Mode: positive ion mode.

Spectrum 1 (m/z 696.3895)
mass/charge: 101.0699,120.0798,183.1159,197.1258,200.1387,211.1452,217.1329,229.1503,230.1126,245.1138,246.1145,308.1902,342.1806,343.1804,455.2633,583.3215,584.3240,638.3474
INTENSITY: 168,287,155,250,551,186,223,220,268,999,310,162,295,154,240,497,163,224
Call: Low-mass fragments fit 101.0699 C4H9N2O+. No formula scored well. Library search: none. Elutes at 268 s.

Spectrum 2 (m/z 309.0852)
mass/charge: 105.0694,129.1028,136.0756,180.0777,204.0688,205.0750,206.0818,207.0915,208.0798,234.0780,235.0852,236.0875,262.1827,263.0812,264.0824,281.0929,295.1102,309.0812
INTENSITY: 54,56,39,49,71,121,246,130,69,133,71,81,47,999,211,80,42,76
ion: -,-,-,-,-,C14H9N2+,-,C14H11N2+,-,-,C15H11N2O+ loss of C2H2O3,-,-,C16H11N2O2+ loss of CH2O2,-,C16H13N2O3+ loss of CO,-,-
Call: Likely Flazin, O=C(O)c1cc2c([nH]c3ccccc32)c(-c2ccc(CO)o2)n1 (C17H12N2O4, [M+H]+). Likely class: Harmala alkaloids. Estimated probability 0.77. Elutes at 256 s.
Possible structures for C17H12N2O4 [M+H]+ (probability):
Flazin, O=C(O)c1cc2c([nH]c3ccccc32)c(-c2ccc(CO)o2)n1 0.77
something else 0.23

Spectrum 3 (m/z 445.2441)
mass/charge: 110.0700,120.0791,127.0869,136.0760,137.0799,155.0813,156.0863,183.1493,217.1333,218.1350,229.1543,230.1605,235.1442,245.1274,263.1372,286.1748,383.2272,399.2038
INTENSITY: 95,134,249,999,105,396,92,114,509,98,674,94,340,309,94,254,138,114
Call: Neutral losses: C2H6O to 399.2038. Tentative formulas, best first: C23H33N4O5+, score 0.11. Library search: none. Elutes at 248 s.

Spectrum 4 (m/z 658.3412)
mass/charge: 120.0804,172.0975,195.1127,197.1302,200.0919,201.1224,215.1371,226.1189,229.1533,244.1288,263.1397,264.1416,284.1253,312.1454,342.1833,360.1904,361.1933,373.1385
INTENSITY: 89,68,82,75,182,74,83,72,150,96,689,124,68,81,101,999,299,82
ion: C8H10N+,C8H14NO3+,C10H15N2O2+,C10H17N2O2+,-,C9H17N2O3+,-,C10H16N3O3+,C11H21N2O3+,C10H18N3O4+,C14H19N2O3+,-,-,-,-,-,-,-
Call: C33H48N5O9+; most likely C33H47N5O9 as [M+H]+. No structure assigned. Estimated probability 0.75. Elutes at 256 s.

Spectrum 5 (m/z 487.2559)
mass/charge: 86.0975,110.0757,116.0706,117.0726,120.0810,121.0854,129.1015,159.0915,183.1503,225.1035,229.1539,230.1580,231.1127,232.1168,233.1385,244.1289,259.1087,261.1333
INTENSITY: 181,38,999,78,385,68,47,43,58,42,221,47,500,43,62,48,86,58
ion: C5H12N+,-,C5H10NO2+,-,C8H10N+,-,C6H13N2O+,C10H11N2+,C10H19N2O+,C14H13N2O+,C11H21N2O3+,-,C13H15N2O2+,-,-,C10H18N3O4+,C14H15N2O3+,-
Call: C25H35N4O6+; most likely C25H34N4O6 as [M+H]+. No structure assigned. Estimated probability 0.86. Elutes at 245 s.

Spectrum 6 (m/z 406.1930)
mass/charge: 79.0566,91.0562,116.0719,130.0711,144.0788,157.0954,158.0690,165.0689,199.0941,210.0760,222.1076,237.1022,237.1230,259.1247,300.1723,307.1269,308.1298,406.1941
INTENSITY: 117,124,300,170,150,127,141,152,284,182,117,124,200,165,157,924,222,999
ion: -,-,C5H10NO2+,-,-,C7H13N2O2+,-,C13H9+,C5H15N2O6+,C10H12NO4+,C7H16N3O5+,-,C12H17N2O3+,C18H15N2+,C17H22N3O2+,C15H19N2O5+ loss of C5H9NO,-,precursor
Call: Best ion formula, uncertain: C20H28N3O6+. This ion alone may not settle the call. Estimated probability 0.52. Elutes at 255 s.

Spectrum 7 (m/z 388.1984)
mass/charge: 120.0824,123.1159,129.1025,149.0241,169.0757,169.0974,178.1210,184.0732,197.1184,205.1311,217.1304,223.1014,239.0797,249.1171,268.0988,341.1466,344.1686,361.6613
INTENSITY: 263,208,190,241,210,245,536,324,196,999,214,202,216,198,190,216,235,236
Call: No formula scored well. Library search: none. Elutes at 248 s.

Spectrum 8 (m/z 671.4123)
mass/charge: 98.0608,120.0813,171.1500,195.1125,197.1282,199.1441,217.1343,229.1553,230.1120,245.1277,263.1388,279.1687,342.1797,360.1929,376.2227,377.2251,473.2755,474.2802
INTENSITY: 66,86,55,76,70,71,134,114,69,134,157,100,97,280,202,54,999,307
ion: C5H8NO+,C8H10N+,C9H19N2O+,C10H15N2O2+,C10H17N2O2+,C10H19N2O2+,C13H17N2O+,C11H21N2O3+,-,C14H17N2O2+,C14H19N2O3+,-,-,-,-,-,-,-
Call: Tentatively CC(C)CC(NC(=O)C(Cc1ccccc1)NC(=O)C1CCCN1C(=O)C1CCCN1C(=O)C(NC(=O)C(N)C(C)C)C(C)C)C(=O)O or a related isomer (C35H54N6O7, [M+H]+). Estimated probability 0.56. Elutes at 247 s.
Possible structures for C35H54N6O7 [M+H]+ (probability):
CC(C)CC(NC(=O)C(Cc1ccccc1)NC(=O)C1CCCN1C(=O)C1CCCN1C(=O)C(NC(=O)C(N)C(C)C)C(C)C)C(=O)O 0.56
CCC(C)C(NC(=O)C(Cc1ccccc1)NC(=O)C1CCCN1C(=O)C1CCCN1C(=O)C(NC(=O)C(N)C(C)C)C(C)C)C(=O)O (in silico) 0.05
something else 0.39

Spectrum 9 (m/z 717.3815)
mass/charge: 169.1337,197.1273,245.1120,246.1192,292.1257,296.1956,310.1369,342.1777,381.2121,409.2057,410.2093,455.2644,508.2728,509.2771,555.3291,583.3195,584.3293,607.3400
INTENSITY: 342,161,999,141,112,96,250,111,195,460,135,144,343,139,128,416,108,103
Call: Neutral losses: C6H10O5 to 555.3291. No formula scored well. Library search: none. Elutes at 265 s.

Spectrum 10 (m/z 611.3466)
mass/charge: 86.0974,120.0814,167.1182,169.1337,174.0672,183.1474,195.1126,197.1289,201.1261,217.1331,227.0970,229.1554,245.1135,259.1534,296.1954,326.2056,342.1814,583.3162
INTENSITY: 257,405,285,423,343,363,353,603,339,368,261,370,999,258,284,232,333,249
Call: Neutral losses: C2H4 to 583.3162. Low-mass fragments fit 86.0974 C5H12N+. No formula scored well. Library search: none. Elutes at 254 s.

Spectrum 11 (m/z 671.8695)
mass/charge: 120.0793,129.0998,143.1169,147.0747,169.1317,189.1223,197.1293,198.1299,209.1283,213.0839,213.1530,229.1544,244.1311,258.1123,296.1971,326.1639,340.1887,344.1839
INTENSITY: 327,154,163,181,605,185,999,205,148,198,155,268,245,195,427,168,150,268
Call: Low-mass fragments fit 147.0747 C5H11N2O3+. No formula scored well. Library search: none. Elutes at 264 s.

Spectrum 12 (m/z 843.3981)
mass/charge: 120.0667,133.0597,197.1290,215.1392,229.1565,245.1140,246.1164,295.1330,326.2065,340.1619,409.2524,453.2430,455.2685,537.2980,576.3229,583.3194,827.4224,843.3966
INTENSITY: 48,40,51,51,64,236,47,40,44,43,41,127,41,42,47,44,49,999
ion: C4H10NO3+,-,-,-,-,-,-,-,-,-,-,-,-,-,-,-,-,precursor
Call: Best ion formula, uncertain: C41H56N8NaO10+. This ion alone may not settle the call. Estimated probability 0.72. Elutes at 271 s.

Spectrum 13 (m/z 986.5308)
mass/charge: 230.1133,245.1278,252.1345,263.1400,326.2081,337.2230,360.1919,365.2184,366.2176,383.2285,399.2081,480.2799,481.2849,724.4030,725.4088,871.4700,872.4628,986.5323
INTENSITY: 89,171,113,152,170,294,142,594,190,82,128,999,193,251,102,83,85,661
ion: -,-,-,C14H19N2O3+,-,-,-,-,-,-,-,-,-,-,-,-,-,precursor
Call: Tentatively CCC(C)C(NC(=O)C1CCCN1C(=O)CNC(=O)C1CCCN1C(=O)C(Cc1ccccc1)NC(=O)C1CCCN1C(=O)C(Cc1ccc(O)cc1)NC(=O)C(N)C(C)C)C(=O)N1CCCC1C(=O)O or a related isomer (C51H71N9O11, [M+H]+). Likely class: Carboxylic acids and derivatives. Estimated probability 0.50. Elutes at 253 s.
Possible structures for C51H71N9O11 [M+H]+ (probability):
CCC(C)C(NC(=O)C1CCCN1C(=O)CNC(=O)C1CCCN1C(=O)C(Cc1ccccc1)NC(=O)C1CCCN1C(=O)C(Cc1ccc(O)cc1)NC(=O)C(N)C(C)C)C(=O)N1CCCC1C(=O)O 0.50
CC(C)CC(NC(=O)C1CCCN1C(=O)CNC(=O)C1CCCN1C(=O)C(Cc1ccccc1)NC(=O)C1CCCN1C(=O)C(Cc1ccc(O)cc1)NC(=O)C(N)C(C)C)C(=O)N1CCCC1C(=O)O (in silico) 0.03
something else 0.47

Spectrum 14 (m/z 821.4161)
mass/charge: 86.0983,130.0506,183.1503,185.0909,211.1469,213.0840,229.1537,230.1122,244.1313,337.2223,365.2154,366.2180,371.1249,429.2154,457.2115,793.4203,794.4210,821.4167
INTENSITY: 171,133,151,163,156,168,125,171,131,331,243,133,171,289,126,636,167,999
ion: C5H12N+,C5H8NO3+,C10H19N2O+,-,C16H19+,-,-,-,-,-,-,-,-,-,-,C40H57N8O9+ loss of CO,-,precursor
Call: C41H57N8O10+; most likely C41H56N8O10 as [M+H]+. No structure assigned. This scan alone may not settle the call. Estimated probability 0.75. Elutes at 272 s.

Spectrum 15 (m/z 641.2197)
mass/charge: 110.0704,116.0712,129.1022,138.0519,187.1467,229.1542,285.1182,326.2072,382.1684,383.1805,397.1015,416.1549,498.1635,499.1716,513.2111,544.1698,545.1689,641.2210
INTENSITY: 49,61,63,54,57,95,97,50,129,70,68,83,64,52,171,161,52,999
ion: -,C5H10NO2+,C6H13N2O+,-,-,-,-,-,-,-,-,-,-,-,-,-,-,precursor
Call: Best ion formula, uncertain: C29H38N4NaO9S+. This ion alone may not settle the call. Estimated probability 0.64. Elutes at 262 s.

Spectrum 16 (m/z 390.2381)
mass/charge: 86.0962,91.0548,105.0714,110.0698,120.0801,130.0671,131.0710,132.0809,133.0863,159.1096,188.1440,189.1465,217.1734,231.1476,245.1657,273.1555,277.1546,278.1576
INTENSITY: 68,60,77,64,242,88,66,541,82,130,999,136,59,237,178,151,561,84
ion: C5H12N+,C7H7+,C8H9+,C5H8N3+,C8H10N+,C9H8N+,C6H11O3+,C9H10N+,-,-,C13H18N+,-,-,C14H19N2O+,C15H21N2O+,-,C15H21N2O3+,-
Call: Best ion formula, uncertain: C21H32N3O4+. Estimated probability 0.78. Elutes at 273 s.

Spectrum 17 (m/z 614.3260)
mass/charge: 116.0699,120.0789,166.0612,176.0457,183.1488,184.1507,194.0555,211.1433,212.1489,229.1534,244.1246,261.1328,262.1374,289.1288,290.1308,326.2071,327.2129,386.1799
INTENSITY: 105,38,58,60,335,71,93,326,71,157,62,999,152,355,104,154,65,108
ion: C5H10NO2+,-,C7H8N3O2+,C8H6N3O2+,C10H19N2O+,-,C8H8N3O3+,C11H19N2O2+,-,C11H21N2O3+,C5H18N5O6+,-,-,-,-,-,-,-
Call: Best ion formula, uncertain: C30H44N7O7+. Estimated probability 0.57. Elutes at 267 s.

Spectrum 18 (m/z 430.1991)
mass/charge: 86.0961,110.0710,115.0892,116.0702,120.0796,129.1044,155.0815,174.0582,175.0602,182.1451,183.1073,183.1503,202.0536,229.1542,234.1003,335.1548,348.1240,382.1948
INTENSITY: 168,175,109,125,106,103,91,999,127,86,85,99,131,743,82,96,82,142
ion: C5H12N+,C5H8N3+,-,C5H10NO2+,C8H10N+,-,C7H11N2O2+,C7H12NO2S+,-,-,-,C10H19N2O+,C8H12NO3S+,C11H21N2O3+,-,C15H27O6S+ loss of C4H5N3,-,C18H28N3O6+ loss of CH4S
Call: Best ion formula, uncertain: C19H32N3O6S+. This scan alone may not settle the call. Estimated probability 0.72. Elutes at 254 s.

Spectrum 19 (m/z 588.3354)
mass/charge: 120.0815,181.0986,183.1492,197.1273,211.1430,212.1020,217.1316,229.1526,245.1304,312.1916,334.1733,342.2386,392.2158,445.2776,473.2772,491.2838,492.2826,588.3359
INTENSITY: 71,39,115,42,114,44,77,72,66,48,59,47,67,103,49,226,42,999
ion: C8H10N+,C9H13N2O2+,C10H19N2O+,-,C11H19N2O2+,C9H14N3O3+,-,C11H21N2O3+,-,-,-,-,-,-,C25H37N4O5+,C25H39N4O6+ loss of C5H7NO,-,precursor
Call: Best ion formula, uncertain: C30H46N5O7+. This ion alone may not settle the call. Estimated probability 0.50. Elutes at 249 s.

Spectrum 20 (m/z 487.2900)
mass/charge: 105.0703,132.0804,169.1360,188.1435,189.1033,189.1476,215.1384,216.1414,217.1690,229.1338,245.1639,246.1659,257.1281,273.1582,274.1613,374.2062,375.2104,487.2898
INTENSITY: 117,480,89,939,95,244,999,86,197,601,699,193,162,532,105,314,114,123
ion: C8H9+,C9H10N+,-,C13H18N+,C11H13N2O+,-,C10H19N2O3+,-,C14H21N2+,C14H17N2O+,-,-,C15H17N2O2+,-,-,C20H28N3O4+,-,precursor
Call: C26H39N4O5+; most likely C26H38N4O5 as [M+H]+. No structure assigned. Estimated probability 0.76. Elutes at 255 s.

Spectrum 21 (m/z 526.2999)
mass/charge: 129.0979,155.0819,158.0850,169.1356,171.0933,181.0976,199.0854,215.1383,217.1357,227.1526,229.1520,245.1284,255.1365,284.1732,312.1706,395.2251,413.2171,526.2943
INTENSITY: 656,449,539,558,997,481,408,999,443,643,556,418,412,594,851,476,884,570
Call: Low-mass fragments fit 169.1356 C9H17N2O+. No formula scored well. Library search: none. Elutes at 251 s.

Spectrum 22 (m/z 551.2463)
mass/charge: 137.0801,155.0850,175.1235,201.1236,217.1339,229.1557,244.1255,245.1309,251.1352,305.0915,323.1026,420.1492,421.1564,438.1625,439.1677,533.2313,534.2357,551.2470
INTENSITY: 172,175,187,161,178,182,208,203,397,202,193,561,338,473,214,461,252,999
ion: -,-,C11H15N2+,-,-,-,C8H19N3NaO4+,-,-,-,-,-,-,-,-,C27H34N4NaO6+ loss of H2O,-,precursor
Call: C27H36N4NaO7+; most likely C27H36N4O7 as [M+Na]+. No structure assigned. This scan alone may not settle the call. Estimated probability 0.78. Elutes at 270 s.

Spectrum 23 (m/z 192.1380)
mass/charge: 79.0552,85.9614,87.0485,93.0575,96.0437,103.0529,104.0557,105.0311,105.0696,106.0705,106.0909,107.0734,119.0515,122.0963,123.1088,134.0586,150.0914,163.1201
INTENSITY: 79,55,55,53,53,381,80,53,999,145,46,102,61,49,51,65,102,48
ion: C6H7+,-,-,-,C5H6NO+ loss of C7H12,C8H7+ loss of C4H11NO,-,-,C8H9+ loss of C4H9NO,-,-,-,-,C8H12N+ loss of C4H6O,-,C8H8NO+ loss of C4H10,C9H12NO+ loss of C3H6,-
Call: C12H18NO+; most likely C12H17NO as [M+H]+. No structure assigned. Estimated probability 0.89. Elutes at 265 s.
Possible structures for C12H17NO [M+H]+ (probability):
N-Phenethylisobutyramide, CC(C)C(=O)NCCc1ccccc1 0.10
something else 0.90

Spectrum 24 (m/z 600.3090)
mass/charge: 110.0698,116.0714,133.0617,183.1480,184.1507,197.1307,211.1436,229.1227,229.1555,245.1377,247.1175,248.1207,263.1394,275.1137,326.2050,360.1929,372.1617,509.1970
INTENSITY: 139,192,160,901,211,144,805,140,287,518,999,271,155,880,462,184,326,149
ion: C5H8N3+,C5H10NO2+,C4H9N2O3+,-,-,-,C11H19N2O2+,C15H17O2+,C11H21N2O3+,-,-,-,C14H19N2O3+,-,-,-,C13H22N7O6+,-
Call: Best ion formula, uncertain: C29H42N7O7+. Estimated probability 0.62. Elutes at 264 s.

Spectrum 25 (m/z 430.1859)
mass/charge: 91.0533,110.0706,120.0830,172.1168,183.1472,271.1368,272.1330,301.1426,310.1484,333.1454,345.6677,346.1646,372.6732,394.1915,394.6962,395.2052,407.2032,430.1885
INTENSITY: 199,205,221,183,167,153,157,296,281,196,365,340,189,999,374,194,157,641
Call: Neutral losses: C5H7NO3 to 301.1426. No formula scored well. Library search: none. Elutes at 273 s.

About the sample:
Source given for the study: environmental samples
Acquired on: maXis
Preparation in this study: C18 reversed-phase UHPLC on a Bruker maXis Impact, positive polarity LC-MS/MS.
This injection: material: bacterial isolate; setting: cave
Title: Cave Bacteria Metabolic Profiling
Accession: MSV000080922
